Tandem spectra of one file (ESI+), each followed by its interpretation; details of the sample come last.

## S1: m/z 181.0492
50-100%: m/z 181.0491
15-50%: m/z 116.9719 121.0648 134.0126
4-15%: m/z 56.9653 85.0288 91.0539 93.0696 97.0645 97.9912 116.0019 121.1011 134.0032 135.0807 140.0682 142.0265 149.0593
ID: Composition C9H9O4+; not identified further. Eluted at 245 s.

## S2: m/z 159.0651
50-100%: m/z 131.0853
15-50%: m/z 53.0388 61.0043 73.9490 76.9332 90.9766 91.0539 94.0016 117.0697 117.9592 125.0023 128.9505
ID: Fragments with one fitting formula: 91.0539 C7H7+, 53.0388 C4H5+. Often a marker: 91.0539 (benzyl or tropylium); isomers are possible. No formula scored well. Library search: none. Eluted at 246 s.

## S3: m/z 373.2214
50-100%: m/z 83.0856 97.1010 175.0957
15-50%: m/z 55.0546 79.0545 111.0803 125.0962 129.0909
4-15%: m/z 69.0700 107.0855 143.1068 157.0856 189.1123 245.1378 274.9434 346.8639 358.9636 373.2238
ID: Ion formula probably C19H33O7+. (p = 0.88). Eluted at 246 s.
Peak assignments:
55.0546 = C4H7+
69.0700 = C5H9+
79.0545 = C6H7+
83.0856 = C6H11+
97.1010 = C7H13+
107.0855 = C8H11+
111.0803 = C7H11O+
125.0962 = C8H13O+
129.0909 = C7H13O2+
143.1068 = C8H15O2+
157.0856 = C8H13O3+
175.0957 = C8H15O4+ loss of C11H18O3
189.1123 = C9H17O4+ loss of C10H16O3
245.1378 = C12H21O5+ loss of C7H12O2
373.2238 = C19H33O7+ precursor

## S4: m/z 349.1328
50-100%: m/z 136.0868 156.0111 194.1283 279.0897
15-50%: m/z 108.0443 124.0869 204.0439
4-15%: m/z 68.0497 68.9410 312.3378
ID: Ion formula probably C16H21N4O3S+. (p = 0.63). Eluted at 261 s.
Peak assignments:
68.0497 = C4H6N+
108.0443 = C6H6NO+
124.0869 = C6H10N3+
136.0868 = C7H10N3+
156.0111 = C6H6NO2S+ loss of C10H15N3O
194.1283 = C10H16N3O+ loss of C6H5NO2S

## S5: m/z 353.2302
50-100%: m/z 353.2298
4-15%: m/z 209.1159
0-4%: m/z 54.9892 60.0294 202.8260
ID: Ion formula probably C18H34NaO5+. This ion alone may not settle the call. Eluted at 261 s.

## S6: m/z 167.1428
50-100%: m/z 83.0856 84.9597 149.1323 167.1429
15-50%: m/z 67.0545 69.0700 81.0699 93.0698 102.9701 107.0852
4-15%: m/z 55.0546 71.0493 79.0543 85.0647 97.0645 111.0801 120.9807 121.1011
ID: Composition C11H19O+; not identified further. (p = 1.00). Eluted at 263 s.
Peak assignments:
55.0546 = C4H7+ loss of C7H12O
67.0545 = C5H7+ loss of C6H12O
69.0700 = C5H9+ loss of C6H10O
71.0493 = C4H7O+ loss of C7H12
79.0543 = C6H7+ loss of C5H12O
81.0699 = C6H9+ loss of C5H10O
83.0856 = C6H11+ loss of C5H8O
85.0647 = C5H9O+ loss of C6H10
93.0698 = C7H9+ loss of C4H10O
97.0645 = C6H9O+ loss of C5H10
107.0852 = C8H11+ loss of C3H8O
111.0801 = C7H11O+ loss of C4H8
121.1011 = C9H13+ loss of C2H6O
149.1323 = C11H17+ loss of H2O
167.1429 = C11H19O+ precursor

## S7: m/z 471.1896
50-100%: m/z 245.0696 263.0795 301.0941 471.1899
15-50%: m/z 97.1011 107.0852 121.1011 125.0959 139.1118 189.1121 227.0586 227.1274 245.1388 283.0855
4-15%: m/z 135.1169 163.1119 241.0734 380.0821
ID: Fragments with one fitting formula: 163.1119 C11H15O+, 139.1118 C9H15O+, 135.1169 C10H15+, 125.0959 C8H13O+, 121.1011 C9H13+, 107.0852 C8H11+, 97.1011 C7H13+. No formula scored well. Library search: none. Eluted at 277 s.

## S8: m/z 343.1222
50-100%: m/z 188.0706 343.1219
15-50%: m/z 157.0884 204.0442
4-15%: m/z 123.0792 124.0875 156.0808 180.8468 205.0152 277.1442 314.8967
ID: Formula candidates: C17H19N4O2S+, score 0.68. Top candidate: [M+H]+ of C17H18N4O2S. If C17H19N4O2S+: fragment formulas: 277.1442 C17H17N4+, 188.0706 C11H10NO2+, 156.0808 C11H10N+, 124.0875 C6H10N3+. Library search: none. Eluted at 279 s.

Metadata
Sample origin: Homo sapiens
MS platform: Q Exactive
Treatment: sleep restriction/sleep loss
Material: stool
Method: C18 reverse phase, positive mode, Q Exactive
Time: visit 2
Extract: ethanol-water (9:1)
Dataset: ONR Primary - Stool
Keywords: metabolomics, GNPS, Humans, Sleep
